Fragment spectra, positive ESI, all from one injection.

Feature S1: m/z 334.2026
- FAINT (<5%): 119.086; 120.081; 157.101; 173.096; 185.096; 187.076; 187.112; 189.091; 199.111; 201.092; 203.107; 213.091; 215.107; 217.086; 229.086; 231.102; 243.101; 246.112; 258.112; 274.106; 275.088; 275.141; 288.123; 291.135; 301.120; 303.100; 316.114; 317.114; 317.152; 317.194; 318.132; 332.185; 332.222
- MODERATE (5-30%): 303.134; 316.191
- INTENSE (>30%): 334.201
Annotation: Ion formula C19H28NO4+; adduct and structure open. Observed at 245 s.

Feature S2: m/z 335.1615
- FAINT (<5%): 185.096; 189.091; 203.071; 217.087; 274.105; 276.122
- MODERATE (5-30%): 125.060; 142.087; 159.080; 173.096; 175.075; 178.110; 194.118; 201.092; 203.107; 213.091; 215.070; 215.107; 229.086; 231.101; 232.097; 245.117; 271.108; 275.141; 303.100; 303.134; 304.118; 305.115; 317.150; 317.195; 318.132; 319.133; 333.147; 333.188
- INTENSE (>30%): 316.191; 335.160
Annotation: Ion formula probably C17H23N2O5+. This scan alone may not settle the call. Observed at 251 s.
Peak assignments: 125.060 C7H9O2+; 142.087 C7H12NO2+; 159.080 C11H11O+; 173.096 C12H13O+; 175.075 C11H11O2+; 178.110 C10H14N2O+•; 185.096 C13H13O+; 189.091 C12H13O2+; 194.118 C11H16NO2+; 201.092 C13H13O2+; 203.071 C12H11O3+; 203.107 C13H15O2+; 213.091 C14H13O2+; 215.070 C13H11O3+; 215.107 C14H15O2+; 217.087 C13H13O3+; 229.086 C14H13O3+; 231.101 C14H15O3+; 232.097 C13H14NO3+; 245.117 C15H17O3+ (C2H6N2O2 lost); 271.108 C15H15N2O3+ (C2H8O2 lost); 275.141 C15H19N2O3+ (C2H4O2 lost); 303.134 C16H19N2O4+ (CH4O lost); 304.118 C16H18NO5+ (CH5N lost); 305.115 C15H17N2O5+ (C2H6 lost); 317.150 C17H21N2O4+ (H2O lost); 318.132 C17H20NO5+ (NH3 lost); 335.160 C17H23N2O5+ precursor

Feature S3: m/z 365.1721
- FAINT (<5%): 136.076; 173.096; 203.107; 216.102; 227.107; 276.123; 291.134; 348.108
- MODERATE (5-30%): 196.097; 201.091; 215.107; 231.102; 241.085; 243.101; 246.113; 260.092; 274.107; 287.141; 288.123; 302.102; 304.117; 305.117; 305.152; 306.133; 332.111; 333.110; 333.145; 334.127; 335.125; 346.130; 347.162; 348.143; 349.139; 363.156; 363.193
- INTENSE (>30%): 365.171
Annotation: Likely formula C18H21NO6 ([M+NH4]+, ion C18H25N2O6+). This scan alone may not settle the call. Observed at 246 s.
Peak assignments: 136.076 C8H10NO+; 173.096 C12H13O+; 196.097 C10H14NO3+; 201.091 C13H13O2+; 203.107 C13H15O2+; 215.107 C14H15O2+; 216.102 C13H14NO2+; 227.107 C15H15O2+; 231.102 C14H15O3+; 241.085 C15H13O3+; 243.101 C15H15O3+; 246.113 C14H16NO3+; 260.092 C14H14NO4+; 274.107 C15H16NO4+ (C3H9NO2 lost); 276.123 C15H18NO4+ (C3H7NO2 lost); 287.141 C16H19N2O3+ (C2H6O3 lost); 288.123 C16H18NO4+ (C2H7NO2 lost); 291.134 C15H19N2O4+ (C3H6O2 lost); 302.102 C16H16NO5+ (C2H9NO lost); 304.117 C16H18NO5+ (C2H7NO lost); 305.152 C16H21N2O4+ (C2H4O2 lost); 306.133 C16H20NO5+ (C2H5NO lost); 333.145 C17H21N2O5+ (CH4O lost); 335.125 C16H19N2O6+ (C2H6 lost); 347.162 C18H23N2O5+ (H2O lost); 348.143 C18H22NO6+ (NH3 lost); 349.139 C17H21N2O6+ (CH4 lost); 365.171 C18H25N2O6+ precursor

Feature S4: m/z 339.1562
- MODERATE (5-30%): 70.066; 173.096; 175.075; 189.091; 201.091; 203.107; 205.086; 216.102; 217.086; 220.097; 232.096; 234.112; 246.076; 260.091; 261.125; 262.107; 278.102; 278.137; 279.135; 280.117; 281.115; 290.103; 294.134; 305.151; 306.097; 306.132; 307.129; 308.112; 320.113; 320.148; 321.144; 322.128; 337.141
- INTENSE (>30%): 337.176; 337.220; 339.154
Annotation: Losses from the precursor: NH3 to 322.128, H2O to 321.144, CH4O to 307.129, C2H4O2 to 279.135. Low-mass fragments fit 70.066 C4H8N+. Often a marker: 70.066 (proline immonium); isomers are possible. Observed at 244 s.

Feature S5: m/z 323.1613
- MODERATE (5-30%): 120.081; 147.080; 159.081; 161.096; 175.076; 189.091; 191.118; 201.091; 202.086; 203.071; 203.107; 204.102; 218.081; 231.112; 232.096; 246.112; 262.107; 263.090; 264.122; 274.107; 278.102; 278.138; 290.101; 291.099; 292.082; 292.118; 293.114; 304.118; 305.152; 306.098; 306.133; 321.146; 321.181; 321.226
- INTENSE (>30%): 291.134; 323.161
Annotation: Likely formula C16H19NO5 ([M+NH4]+, ion C16H23N2O5+). Observed at 247 s.
Peak assignments: 120.081 C8H10N+; 147.080 C10H11O+; 159.081 C11H11O+; 161.096 C11H13O+; 175.076 C11H11O2+; 189.091 C12H13O2+; 191.118 C11H15N2O+; 201.091 C13H13O2+; 202.086 C12H12NO2+; 203.071 C12H11O3+; 203.107 C13H15O2+; 204.102 C12H14NO2+; 218.081 C12H12NO3+; 232.096 C13H14NO3+ (C3H9NO2 lost); 246.112 C14H16NO3+ (C2H7NO2 lost); 262.107 C14H16NO4+ (C2H7NO lost); 264.122 C14H18NO4+ (C2H5NO lost); 274.107 C15H16NO4+ (CH7NO lost); 278.102 C14H16NO5+ (C2H7N lost); 278.138 C15H20NO4+ (CH3NO lost); 291.134 C15H19N2O4+ (CH4O lost); 292.118 C15H18NO5+ (CH5N lost); 293.114 C14H17N2O5+ (C2H6 lost); 305.152 C16H21N2O4+ (H2O lost); 306.133 C16H20NO5+ (NH3 lost); 323.161 C16H23N2O5+ precursor

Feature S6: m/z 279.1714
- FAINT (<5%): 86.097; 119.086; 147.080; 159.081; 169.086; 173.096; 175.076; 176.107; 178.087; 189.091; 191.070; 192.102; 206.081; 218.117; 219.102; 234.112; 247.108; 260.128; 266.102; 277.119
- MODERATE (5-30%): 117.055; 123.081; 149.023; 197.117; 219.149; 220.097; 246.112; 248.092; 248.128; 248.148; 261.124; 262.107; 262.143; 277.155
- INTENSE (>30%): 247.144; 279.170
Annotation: Ion formula probably C15H23N2O3+. Observed at 248 s.
Peak assignments: 86.097 C5H12N+; 117.055 C5H9O3+; 119.086 C9H11+; 123.081 C8H11O+; 147.080 C10H11O+; 149.023 C8H5O3+; 159.081 C11H11O+; 169.086 C9H13O3+; 173.096 C12H13O+; 175.076 C11H11O2+; 176.107 C11H14NO+; 178.087 C10H12NO2+; 189.091 C12H13O2+ (C3H10N2O lost); 191.070 C11H11O3+ (C4H12N2 lost); 192.102 C11H14NO2+ (C4H9NO lost); 197.117 C11H17O3+ (C4H6N2 lost); 206.081 C11H12NO3+ (C4H11N lost); 218.117 C13H16NO2+ (C2H7NO lost); 219.102 C13H15O3+ (C2H8N2 lost); 219.149 C13H19N2O+ (C2H4O2 lost); 220.097 C12H14NO3+ (C3H9N lost); 234.112 C13H16NO3+ (C2H7N lost); 247.144 C14H19N2O2+ (CH4O lost); 248.128 C14H18NO3+ (CH5N lost); 262.143 C15H20NO3+ (NH3 lost); 279.170 C15H23N2O3+ precursor

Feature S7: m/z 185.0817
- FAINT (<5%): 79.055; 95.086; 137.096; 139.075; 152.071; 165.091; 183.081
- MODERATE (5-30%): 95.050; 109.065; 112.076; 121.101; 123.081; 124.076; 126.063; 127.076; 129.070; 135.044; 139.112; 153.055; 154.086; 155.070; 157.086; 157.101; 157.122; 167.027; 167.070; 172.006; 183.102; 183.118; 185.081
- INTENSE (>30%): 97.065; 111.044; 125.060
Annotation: Ion formula C9H13O4+; adduct and structure open. This scan alone may not settle the call. Observed at 246 s.
Peak assignments: 79.055 C6H7+; 95.050 C6H7O+ (C3H6O3 lost); 95.086 C7H11+ (C2H2O4 lost); 97.065 C6H9O+ (C3H4O3 lost); 109.065 C7H9O+ (C2H4O3 lost); 111.044 C6H7O2+ (C3H6O2 lost); 123.081 C8H11O+ (CH2O3 lost); 125.060 C7H9O2+ (C2H4O2 lost); 127.076 C7H11O2+ (C2H2O2 lost); 135.044 C8H7O2+ (CH6O2 lost); 139.075 C8H11O2+ (CH2O2 lost); 153.055 C8H9O3+ (CH4O lost); 155.070 C8H11O3+ (CH2O lost); 157.086 C8H13O3+ (CO lost); 167.070 C9H11O3+ (H2O lost); 185.081 C9H13O4+ precursor
Structure candidates for C9H12O4 [M+H]+, most likely first: methyl 2-acetyl-5-oxocyclopentane-1-carboxylate, COC(=O)C1C(=O)CCC1C(C)=O (9%); methyl 3-methoxy-5-oxocyclohex-3-ene-1-carboxylate, COC(=O)C1CC(=O)C=C(OC)C1 (4%); something else (87%)

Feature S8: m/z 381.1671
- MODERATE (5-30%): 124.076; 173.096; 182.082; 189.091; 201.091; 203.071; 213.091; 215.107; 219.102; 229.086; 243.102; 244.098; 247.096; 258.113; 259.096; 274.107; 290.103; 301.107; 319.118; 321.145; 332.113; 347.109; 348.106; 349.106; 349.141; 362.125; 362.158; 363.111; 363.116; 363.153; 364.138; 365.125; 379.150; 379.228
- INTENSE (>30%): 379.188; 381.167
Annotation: Losses from the precursor: CH4O to 349.141, C2H4O2 to 321.145, C3H9NO2 to 290.103. Observed at 247 s.

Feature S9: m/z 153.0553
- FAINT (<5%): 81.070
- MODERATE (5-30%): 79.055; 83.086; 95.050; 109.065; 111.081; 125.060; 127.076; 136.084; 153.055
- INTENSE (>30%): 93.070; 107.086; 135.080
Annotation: Ion formula C8H9O3+; adduct and structure open. Some main peaks are unassigned, so the spectrum may be mixed. Observed at 247 s.

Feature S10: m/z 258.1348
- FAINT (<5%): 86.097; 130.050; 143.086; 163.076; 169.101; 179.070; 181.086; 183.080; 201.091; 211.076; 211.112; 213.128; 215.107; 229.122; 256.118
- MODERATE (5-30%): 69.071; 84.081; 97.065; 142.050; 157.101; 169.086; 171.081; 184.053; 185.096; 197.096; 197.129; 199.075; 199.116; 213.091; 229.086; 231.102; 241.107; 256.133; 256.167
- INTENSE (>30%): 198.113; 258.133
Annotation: Ion formula probably C12H20NO5+. Observed at 250 s.
Peak assignments: 69.071 C5H9+; 84.081 C5H10N+; 86.097 C5H12N+; 97.065 C6H9O+; 130.050 C5H8NO3+; 142.050 C6H8NO3+; 143.086 C11H11+; 163.076 C10H11O2+ (C2H9NO3 lost); 169.086 C9H13O3+ (C3H7NO2 lost); 179.070 C10H11O3+ (C2H9NO2 lost); 181.086 C10H13O3+ (C2H7NO2 lost); 198.113 C10H16NO3+ (C2H4O2 lost); 241.107 C12H17O5+ (NH3 lost); 258.133 C12H20NO5+ precursor

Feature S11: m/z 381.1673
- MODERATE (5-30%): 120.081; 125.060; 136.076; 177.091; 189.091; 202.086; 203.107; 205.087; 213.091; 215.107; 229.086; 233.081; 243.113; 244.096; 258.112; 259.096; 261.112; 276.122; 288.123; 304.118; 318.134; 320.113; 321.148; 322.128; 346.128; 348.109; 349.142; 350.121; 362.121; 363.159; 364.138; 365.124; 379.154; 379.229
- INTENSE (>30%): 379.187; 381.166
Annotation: Ion formula probably C18H25N2O7+. Observed at 253 s.
Peak assignments: 120.081 C8H10N+; 125.060 C7H9O2+; 136.076 C8H10NO+; 177.091 C11H13O2+; 189.091 C12H13O2+; 202.086 C12H12NO2+; 203.107 C13H15O2+; 205.087 C12H13O3+; 213.091 C14H13O2+; 215.107 C14H15O2+; 229.086 C14H13O3+; 233.081 C13H13O4+; 243.113 C14H15N2O2+; 244.096 C14H14NO3+; 258.112 C15H16NO3+; 259.096 C15H15O4+; 261.112 C15H17O4+; 276.122 C15H18NO4+; 288.123 C16H18NO4+ (C2H7NO3 lost); 304.118 C16H18NO5+ (C2H7NO2 lost); 318.134 C17H20NO5+ (CH5NO2 lost); 320.113 C16H18NO6+ (C2H7NO lost); 322.128 C16H20NO6+ (C2H5NO lost); 346.128 C18H20NO6+ (H2O + NH3 lost); 349.142 C17H21N2O6+ (CH4O lost); 364.138 C18H22NO7+ (NH3 lost); 381.166 C18H25N2O7+ precursor

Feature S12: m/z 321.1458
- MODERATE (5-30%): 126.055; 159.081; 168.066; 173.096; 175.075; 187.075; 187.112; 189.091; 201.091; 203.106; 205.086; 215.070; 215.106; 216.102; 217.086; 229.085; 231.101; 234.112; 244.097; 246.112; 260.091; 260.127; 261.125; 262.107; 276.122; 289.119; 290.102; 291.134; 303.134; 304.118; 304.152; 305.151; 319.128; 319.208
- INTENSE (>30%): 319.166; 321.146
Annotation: Ion formula probably C16H21N2O5+. Observed at 248 s.
Peak assignments: 126.055 C6H8NO2+; 159.081 C11H11O+; 168.066 C8H10NO3+; 173.096 C12H13O+; 175.075 C11H11O2+; 187.075 C12H11O2+; 187.112 C13H15O+; 189.091 C12H13O2+; 201.091 C13H13O2+; 203.106 C13H15O2+; 205.086 C12H13O3+; 215.070 C13H11O3+; 215.106 C14H15O2+; 216.102 C13H14NO2+; 217.086 C13H13O3+; 229.085 C14H13O3+ (C2H8N2O2 lost); 231.101 C14H15O3+ (C2H6N2O2 lost); 234.112 C13H16NO3+ (C3H5NO2 lost); 244.097 C14H14NO3+ (C2H7NO2 lost); 246.112 C14H16NO3+ (C2H5NO2 lost); 260.091 C14H14NO4+ (C2H7NO lost); 261.125 C14H17N2O3+ (C2H4O2 lost); 262.107 C14H16NO4+ (C2H5NO lost); 276.122 C15H18NO4+ (CH3NO lost); 289.119 C15H17N2O4+ (CH4O lost); 290.102 C15H16NO5+ (CH5N lost); 291.134 C15H19N2O4+ (CH2O lost); 303.134 C16H19N2O4+ (H2O lost); 304.118 C16H18NO5+ (NH3 lost); 321.146 C16H21N2O5+ precursor

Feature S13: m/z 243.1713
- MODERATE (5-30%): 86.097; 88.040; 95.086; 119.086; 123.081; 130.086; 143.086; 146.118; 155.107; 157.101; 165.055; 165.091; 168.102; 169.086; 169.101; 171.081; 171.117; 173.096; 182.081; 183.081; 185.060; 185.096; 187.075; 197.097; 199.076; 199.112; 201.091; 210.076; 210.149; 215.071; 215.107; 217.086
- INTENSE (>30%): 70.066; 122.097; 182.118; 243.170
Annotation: Ion formula probably C12H23N2O3+. Observed at 249 s.
Peak assignments: 70.066 C4H8N+; 86.097 C5H12N+; 88.040 C3H6NO2+; 95.086 C7H11+; 119.086 C9H11+; 122.097 C8H12N+; 123.081 C8H11O+; 130.086 C6H12NO2+; 143.086 C11H11+; 146.118 C7H16NO2+ (C5H7NO lost); 155.107 C9H15O2+ (C3H8N2O lost); 165.091 C10H13O2+ (C2H10N2O lost); 168.102 C9H14NO2+ (C3H9NO lost); 169.086 C9H13O3+ (C3H10N2 lost); 182.118 C10H16NO2+ (C2H7NO lost); 243.170 C12H23N2O3+ precursor

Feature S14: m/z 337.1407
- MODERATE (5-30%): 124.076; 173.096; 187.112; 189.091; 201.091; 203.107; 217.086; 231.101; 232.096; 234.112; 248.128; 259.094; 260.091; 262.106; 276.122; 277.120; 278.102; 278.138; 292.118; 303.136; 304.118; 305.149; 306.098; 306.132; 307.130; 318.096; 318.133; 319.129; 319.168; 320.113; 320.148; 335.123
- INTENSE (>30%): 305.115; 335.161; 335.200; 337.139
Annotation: Ion formula probably C16H21N2O6+. Observed at 249 s.
Peak assignments: 124.076 C7H10NO+; 173.096 C12H13O+; 187.112 C13H15O+; 189.091 C12H13O2+; 201.091 C13H13O2+; 203.107 C13H15O2+; 217.086 C13H13O3+; 231.101 C14H15O3+; 232.096 C13H14NO3+; 234.112 C13H16NO3+; 248.128 C14H18NO3+ (C2H3NO3 lost); 259.094 C10H15N2O6+ (C6H6 lost); 260.091 C14H14NO4+ (C2H7NO2 lost); 277.120 C14H17N2O4+ (C2H4O2 lost); 278.102 C14H16NO5+ (C2H5NO lost); 278.138 C15H20NO4+ (CHNO2 lost); 292.118 C15H18NO5+ (CH3NO lost); 305.115 C15H17N2O5+ (CH4O lost); 306.098 C15H16NO6+ (CH5N lost); 307.130 C15H19N2O5+ (CH2O lost); 319.129 C16H19N2O5+ (H2O lost); 320.113 C16H18NO6+ (NH3 lost); 337.139 C16H21N2O6+ precursor

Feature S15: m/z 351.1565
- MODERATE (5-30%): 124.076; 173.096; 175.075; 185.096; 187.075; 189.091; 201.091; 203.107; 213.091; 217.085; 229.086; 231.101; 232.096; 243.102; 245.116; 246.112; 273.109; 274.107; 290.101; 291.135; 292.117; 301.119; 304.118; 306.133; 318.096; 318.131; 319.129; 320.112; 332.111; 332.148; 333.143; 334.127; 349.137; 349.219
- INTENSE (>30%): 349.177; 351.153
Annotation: Ion formula probably C17H23N2O6+. Observed at 249 s.
Peak assignments: 124.076 C7H10NO+; 173.096 C12H13O+; 175.075 C11H11O2+; 185.096 C13H13O+; 187.075 C12H11O2+; 189.091 C12H13O2+; 201.091 C13H13O2+; 203.107 C13H15O2+; 213.091 C14H13O2+; 217.085 C13H13O3+; 229.086 C14H13O3+; 232.096 C13H14NO3+; 243.102 C15H15O3+; 246.112 C14H16NO3+; 273.109 C11H17N2O6+ (C6H6 lost); 274.107 C15H16NO4+ (C2H7NO2 lost); 290.101 C15H16NO5+ (C2H7NO lost); 291.135 C15H19N2O4+ (C2H4O2 lost); 292.117 C15H18NO5+ (C2H5NO lost); 301.119 C16H17N2O4+ (CH6O2 lost); 304.118 C16H18NO5+ (CH5NO lost); 306.133 C16H20NO5+ (CH3NO lost); 319.129 C16H19N2O5+ (CH4O lost); 320.112 C16H18NO6+ (CH5N lost); 334.127 C17H20NO6+ (NH3 lost); 351.153 C17H23N2O6+ precursor

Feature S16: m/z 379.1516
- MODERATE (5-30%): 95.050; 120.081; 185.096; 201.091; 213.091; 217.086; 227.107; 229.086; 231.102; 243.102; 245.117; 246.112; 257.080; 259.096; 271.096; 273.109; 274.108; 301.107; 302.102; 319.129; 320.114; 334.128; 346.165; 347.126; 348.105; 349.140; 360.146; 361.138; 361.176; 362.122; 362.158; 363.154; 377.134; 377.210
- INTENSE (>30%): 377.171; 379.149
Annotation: Losses from the precursor: CH2O to 349.140, CH4O to 347.126, C2H4O2 to 319.129. Low-mass fragments fit 120.081 C8H10N+, 95.050 C6H7O+. Often a marker: 120.081 (phenylalanine immonium); isomers are possible. Observed at 248 s.

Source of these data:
Listed for the study as a whole: Synechococcus, environmental samples
Mass spectrometer: Q Exactive HF-X
Preparation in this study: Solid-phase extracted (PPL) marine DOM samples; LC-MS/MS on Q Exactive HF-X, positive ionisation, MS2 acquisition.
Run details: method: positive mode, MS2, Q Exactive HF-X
Data set: DOM Interlab-LCMS 2021 - lab 18
